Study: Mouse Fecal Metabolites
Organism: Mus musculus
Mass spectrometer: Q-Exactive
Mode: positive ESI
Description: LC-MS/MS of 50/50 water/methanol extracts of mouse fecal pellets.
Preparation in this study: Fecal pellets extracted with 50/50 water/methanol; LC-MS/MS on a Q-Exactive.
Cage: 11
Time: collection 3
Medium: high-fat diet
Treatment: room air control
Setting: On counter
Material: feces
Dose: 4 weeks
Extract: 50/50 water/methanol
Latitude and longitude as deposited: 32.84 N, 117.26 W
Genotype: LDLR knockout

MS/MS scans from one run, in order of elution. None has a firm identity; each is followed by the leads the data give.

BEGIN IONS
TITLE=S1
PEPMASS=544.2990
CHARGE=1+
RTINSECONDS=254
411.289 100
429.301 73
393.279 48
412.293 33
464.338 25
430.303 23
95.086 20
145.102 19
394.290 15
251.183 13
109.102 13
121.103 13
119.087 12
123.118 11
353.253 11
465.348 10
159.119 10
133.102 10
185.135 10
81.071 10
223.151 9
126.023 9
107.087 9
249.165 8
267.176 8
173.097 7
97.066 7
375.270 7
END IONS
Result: Low-mass fragments fit 145.102 C11H13+, 133.102 C10H13+, 109.102 C8H13+, 107.087 C8H11+, 95.086 C7H11+, 81.071 C6H9+.

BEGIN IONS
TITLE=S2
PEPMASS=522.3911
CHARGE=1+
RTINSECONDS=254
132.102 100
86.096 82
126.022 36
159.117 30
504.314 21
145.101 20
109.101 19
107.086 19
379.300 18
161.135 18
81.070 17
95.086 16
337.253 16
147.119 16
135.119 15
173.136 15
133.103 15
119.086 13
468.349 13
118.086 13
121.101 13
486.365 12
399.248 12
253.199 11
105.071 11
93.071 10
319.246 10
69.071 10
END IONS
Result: Low-mass fragments fit 159.117 C12H15+, 145.101 C11H13+, 121.101 C9H13+, 119.086 C9H11+, 118.086 C5H12NO2+, 109.101 C8H13+, 107.086 C8H11+, 105.071 C8H9+, 95.086 C7H11+, 93.071 C7H9+, 86.096 C5H12N+, 81.070 C6H9+, 69.071 C5H9+.

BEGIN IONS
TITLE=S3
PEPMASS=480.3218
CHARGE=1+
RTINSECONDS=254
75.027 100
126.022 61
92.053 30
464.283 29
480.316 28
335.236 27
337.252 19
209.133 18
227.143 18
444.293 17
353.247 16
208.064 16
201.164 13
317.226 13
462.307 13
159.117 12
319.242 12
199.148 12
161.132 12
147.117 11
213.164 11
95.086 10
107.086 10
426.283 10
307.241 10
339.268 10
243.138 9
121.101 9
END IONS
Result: Low-mass fragments fit 161.132 C12H17+, 159.117 C12H15+, 147.117 C11H15+, 121.101 C9H13+, 107.086 C8H11+, 95.086 C7H11+.

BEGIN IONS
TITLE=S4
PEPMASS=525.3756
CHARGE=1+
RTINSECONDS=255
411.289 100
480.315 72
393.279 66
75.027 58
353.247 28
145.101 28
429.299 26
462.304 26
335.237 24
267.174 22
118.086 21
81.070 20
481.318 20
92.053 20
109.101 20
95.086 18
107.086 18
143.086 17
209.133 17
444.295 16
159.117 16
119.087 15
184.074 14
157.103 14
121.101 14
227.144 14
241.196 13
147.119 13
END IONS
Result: Low-mass fragments fit 159.117 C12H15+, 145.101 C11H13+, 143.086 C11H11+, 121.101 C9H13+, 118.086 C5H12NO2+, 109.101 C8H13+, 107.086 C8H11+, 95.086 C7H11+, 81.070 C6H9+.

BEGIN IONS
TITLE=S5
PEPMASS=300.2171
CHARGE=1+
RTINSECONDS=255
255.211 100
147.117 81 C11H15+
60.045 69 C2H6NO+
133.101 50 C10H13+
121.101 49 C9H13+
83.086 49 C6H11+
163.150 48
107.086 47 C8H11+
109.101 43 C8H13+
95.087 42 C7H11+
81.070 40 C6H9+
173.133 38 C13H17+
123.117 35 C9H15+
93.070 34 C7H9+
131.087 32
199.148 30 C15H19+
145.101 30 C11H13+
159.119 29
283.176 28
269.127 28
119.086 27 C9H11+
105.070 27 C8H9+
135.117 27 C10H15+
143.087 23
171.119 23
193.125 23
79.055 22 C6H7+
69.071 21 C5H9+
END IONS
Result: Tentative composition C16H30NO4+. Estimated probability 0.59.

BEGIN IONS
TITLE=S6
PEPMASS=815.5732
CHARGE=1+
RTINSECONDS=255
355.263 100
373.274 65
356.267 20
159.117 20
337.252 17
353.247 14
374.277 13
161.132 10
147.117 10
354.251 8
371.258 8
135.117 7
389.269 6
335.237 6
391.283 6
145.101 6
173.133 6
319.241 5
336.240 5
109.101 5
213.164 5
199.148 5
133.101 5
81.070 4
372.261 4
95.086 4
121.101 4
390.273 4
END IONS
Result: Low-mass fragments fit 173.133 C13H17+, 161.132 C12H17+, 159.117 C12H15+, 147.117 C11H15+, 145.101 C11H13+, 135.117 C10H15+.

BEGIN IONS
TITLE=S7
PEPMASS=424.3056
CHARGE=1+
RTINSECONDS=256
353.247 100 C24H33O2+
371.258 79 C24H35O3+
335.236 51 C24H31O+
389.269 41 C24H37O4+
354.251 31
372.261 24
336.240 16
390.272 14
343.263 14 C23H35O2+
159.117 14 C12H15+
147.117 14 C11H15+
189.128 12 C13H17O+
145.101 12 C11H13+
95.086 11 C7H11+
229.159 10 C16H21O+
135.117 9 C10H15+
211.148 9 C16H19+
133.101 9 C10H13+
121.101 9 C9H13+
325.252 9 C23H33O+
177.128 9 C12H17O+
195.138 9 C12H19O2+
317.226 9
107.086 8 C8H11+
355.260 8
157.101 8 C12H13+
81.070 8 C6H9+
161.132 8 C12H17+
END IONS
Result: Likely CC(CCC(=O)O)C1CCC2C3C(=O)C(O)C4CC(O)CCC4(C)C3CCC12C or a close isomer (C24H38O5, [M+NH4]+). Likely class: Steroids and steroid derivatives. Estimated probability 0.74.
Candidates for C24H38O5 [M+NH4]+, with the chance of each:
CC(CCC(=O)O)C1CCC2C3C(=O)C(O)C4CC(O)CCC4(C)C3CCC12C: 0.14
none of these: 0.86

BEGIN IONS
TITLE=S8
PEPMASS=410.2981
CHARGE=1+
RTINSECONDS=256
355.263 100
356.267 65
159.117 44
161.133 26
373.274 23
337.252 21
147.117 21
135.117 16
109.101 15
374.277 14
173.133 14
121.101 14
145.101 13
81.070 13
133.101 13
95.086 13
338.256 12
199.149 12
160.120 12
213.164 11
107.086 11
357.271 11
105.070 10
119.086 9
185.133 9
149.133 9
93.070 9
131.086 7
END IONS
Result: Likely Muricholic acid, CC(CCC(=O)O)C1CCC2C3C(O)C(O)C4CC(O)CCC4(C)C3CCC12C or a close isomer (C24H40O5, [M+H]+). Likely class: Steroids and steroid derivatives. The selected precursor is its M+1 isotope peak. Estimated probability 0.86.

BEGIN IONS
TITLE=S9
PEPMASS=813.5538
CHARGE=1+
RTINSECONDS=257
353.247 100 C24H33O2+
355.263 80 C24H35O2+
373.274 74 C24H37O3+
371.258 63 C24H35O3+
335.237 58 C24H31O+
389.269 39 C24H37O4+
354.251 27
159.117 21 C12H15+
336.240 18
147.117 17 C11H15+
372.262 16
343.264 15 C23H35O2+
145.101 14 C11H13+
161.133 13 C12H17+
135.117 13 C10H15+
189.128 12 C13H17O+
211.148 11 C16H19+
325.251 11 C23H33O+
229.159 11 C16H21O+
107.086 11 C8H11+
121.101 11 C9H13+
95.086 10 C7H11+
133.101 10 C10H13+
195.138 10 C12H19O2+
119.086 10 C9H11+
390.272 10
337.252 10 C24H33O+
177.127 10 C12H17O+
END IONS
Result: Tentative composition C48H77O10+. A better scan would help confirm this. Estimated probability 0.89.

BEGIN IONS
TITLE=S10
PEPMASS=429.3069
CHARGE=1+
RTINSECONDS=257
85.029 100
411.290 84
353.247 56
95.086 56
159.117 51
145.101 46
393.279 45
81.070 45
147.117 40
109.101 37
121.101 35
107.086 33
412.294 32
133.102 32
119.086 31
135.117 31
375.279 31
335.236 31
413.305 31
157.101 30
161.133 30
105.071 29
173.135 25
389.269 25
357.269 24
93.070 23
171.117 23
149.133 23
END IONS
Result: Low-mass fragments fit 171.117 C13H15+, 161.133 C12H17+, 159.117 C12H15+, 157.101 C12H13+, 149.133 C11H17+, 147.117 C11H15+, 145.101 C11H13+, 135.117 C10H15+, 133.102 C10H13+, 121.101 C9H13+, 119.086 C9H11+, 109.101 C8H13+, 107.086 C8H11+, 105.071 C8H9+, 95.086 C7H11+, 93.070 C7H9+, 85.029 C4H5O2+, 81.070 C6H9+.

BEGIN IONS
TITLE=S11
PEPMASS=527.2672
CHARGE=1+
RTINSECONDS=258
411.290 100 C24H43O3S+
393.279 72
412.293 36
429.300 30 C27H41O4+
145.101 29 C11H13+
267.174 29 C19H23O+
394.284 23
118.086 21
109.101 19 C8H13+
143.086 18 C11H11+
159.117 17 C12H15+
209.133 16 C16H17+
95.086 16 C7H11+
249.163 15 C19H21+
81.070 15 C6H9+
97.102 15 C7H13+
157.101 15 C12H13+
241.195 14 C18H25+
119.087 14
173.096 14 C12H13O+
353.247 14 C24H33O2+
171.120 13 C10H19S+
375.269 13 C24H39OS+
97.065 11 C6H9O+
185.133 11 C14H17+
183.117 11 C14H15+
121.101 10 C9H13+
169.101 10 C13H13+
END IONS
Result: Tentative composition C27H43O8S+. Likely class: Steroids and steroid derivatives. Estimated probability 0.57.

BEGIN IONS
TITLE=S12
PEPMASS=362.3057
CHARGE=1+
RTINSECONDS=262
362.306 100 C23H40NO2+ precursor
91.054 53 C7H7+
270.242 24 C16H32NO2+
58.066 18 C3H8N+
271.246 5
92.058 4
167.070 1
59.069 1
END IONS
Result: Likely C[N+](C)(CCCCCCCCCCCCCC(=O)O)Cc1ccccc1 or a close isomer (C23H40NO2, [M]+). Likely class: Benzene and substituted derivatives. Estimated probability 0.77.
Candidates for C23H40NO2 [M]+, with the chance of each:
C[N+](C)(CCCCCCCCCCCCCC(=O)O)Cc1ccccc1: 0.77
none of these: 0.23

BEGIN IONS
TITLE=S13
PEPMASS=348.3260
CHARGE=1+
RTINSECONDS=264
348.326 100 C23H42NO+ precursor
91.054 43 C7H7+
256.263 23 C16H34NO+
58.066 15 C3H8N+
257.267 5
92.057 4
240.269 1
83.086 1
95.086 1
238.253 1
END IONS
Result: Likely formula C23H42NO ([M]+, ion C23H42NO+). Estimated probability 0.87.
Candidates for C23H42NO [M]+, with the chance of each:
CCCCCCCCCCCCC(O)C[N+](C)(C)Cc1ccccc1 (in silico): 0.16
none of these: 0.84

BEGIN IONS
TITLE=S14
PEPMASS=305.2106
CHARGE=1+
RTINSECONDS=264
223.137 100
125.096 69 C8H13O+
147.117 69 C11H15+
235.133 68 C14H19O3+
159.117 57 C12H15+
135.117 51 C10H15+
305.211 45 C19H29O3+ precursor
149.133 44 C11H17+
232.122 43
223.118 36
95.086 34 C7H11+
241.127 34
107.086 33 C8H11+
229.195 26 C17H25+
153.091 25 C9H13O2+
205.126 25
214.115 24
233.129 20
224.143 16
242.134 16
217.122 15 C14H17O2+
121.103 14
81.070 14 C6H9+
161.132 13 C12H17+
236.136 13
93.070 13 C7H9+
119.086 13 C9H11+
111.080 13 C7H11O+
END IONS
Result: Composition C19H29O3+; not identified further. Estimated probability 1.00.

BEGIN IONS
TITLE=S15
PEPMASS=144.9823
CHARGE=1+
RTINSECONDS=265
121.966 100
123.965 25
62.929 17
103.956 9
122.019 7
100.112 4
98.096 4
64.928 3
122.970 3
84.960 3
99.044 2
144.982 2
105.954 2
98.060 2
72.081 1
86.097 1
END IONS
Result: Likely inorganic or metal-containing ion. Estimated probability 0.80.

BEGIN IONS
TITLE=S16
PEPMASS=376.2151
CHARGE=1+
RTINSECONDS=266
251.200 100 C16H27O2+
126.022 40 C2H8NO3S+
81.070 23 C6H9+
109.101 23 C8H13+
95.086 20 C7H11+
252.204 20
357.276 18
376.215 16 C18H34NO5S+ precursor
121.101 13 C9H13+
135.117 12 C10H15+
123.118 12
67.055 10 C5H7+
83.086 9 C6H11+
107.086 9 C8H11+
161.133 8 C12H17+
358.280 7
93.070 7 C7H9+
69.071 6 C5H9+
149.132 6 C11H17+
251.176 5
119.087 5
97.102 5 C7H13+
147.119 5
79.055 5 C6H7+
133.103 4
205.198 4
251.164 4
85.066 4
END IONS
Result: A weak lead: FA 16:2;O amide of taurine, C18H33NO5S, [M+H]+. Estimated probability 0.62.

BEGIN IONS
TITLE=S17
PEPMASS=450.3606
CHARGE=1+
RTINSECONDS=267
415.321 100 C27H43O3+
416.324 34
95.086 27 C7H11+
397.311 22 C27H41O2+
161.135 21
135.117 19 C10H15+
149.133 18 C11H17+
109.103 17 C8H13+
81.070 17 C6H9+
147.117 16 C11H15+
215.183 16
121.101 15 C9H13+
189.164 15 C14H21+
107.086 14 C8H11+
201.167 12
175.148 11 C13H19+
159.119 11
93.071 10 C7H9+
133.102 9 C10H13+
399.327 9
203.179 9 C15H23+
119.087 9
257.230 9
243.215 8
398.321 8
163.150 8
218.157 8
105.071 7 C8H9+
END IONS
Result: Likely formula C27H44O4 ([M+NH4]+, ion C27H48NO4+). Estimated probability 0.80.

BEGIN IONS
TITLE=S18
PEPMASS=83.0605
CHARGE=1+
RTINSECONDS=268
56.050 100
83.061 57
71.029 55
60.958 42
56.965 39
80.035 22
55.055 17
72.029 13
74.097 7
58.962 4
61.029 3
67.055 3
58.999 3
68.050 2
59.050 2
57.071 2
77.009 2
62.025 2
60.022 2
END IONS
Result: Composition C4H7N2+; not identified further. A better scan would help confirm this.

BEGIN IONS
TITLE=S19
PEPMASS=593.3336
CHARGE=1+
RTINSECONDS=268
180.102 100 C10H14NO2+
303.170 42 C17H23N2O3+
181.105 12
124.076 10 C7H10NO+
304.173 10
344.172 5
343.165 4 C19H23N2O4+
468.250 4
126.022 2
335.236 2
164.070 1
478.263 1
469.252 1
166.086 1
345.176 1
END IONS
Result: [M+H]+ of C33H44N4O6; best candidate, uncertain: Urobilinogen, CCC1=C(C)C(Cc2[nH]c(Cc3[nH]c(CC4NC(=O)C(C)=C4CC)c(C)c3CCC(=O)O)c(CCC(=O)O)c2C)NC1=O. Likely class: Tetrapyrroles and derivatives. Estimated probability 0.65.
Candidates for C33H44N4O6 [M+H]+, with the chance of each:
Urobilinogen, CCC1=C(C)C(Cc2[nH]c(Cc3[nH]c(CC4NC(=O)C(C)=C4CC)c(C)c3CCC(=O)O)c(CCC(=O)O)c2C)NC1=O: 0.65
CCC1=C(C)C(Cc2[nH]c(Cc3[nH]c(CC4NC(=O)C(CC)=C4C)c(C)c3CCC(=O)O)c(CCC(=O)O)c2C)NC1=O: 0.06
none of these: 0.29
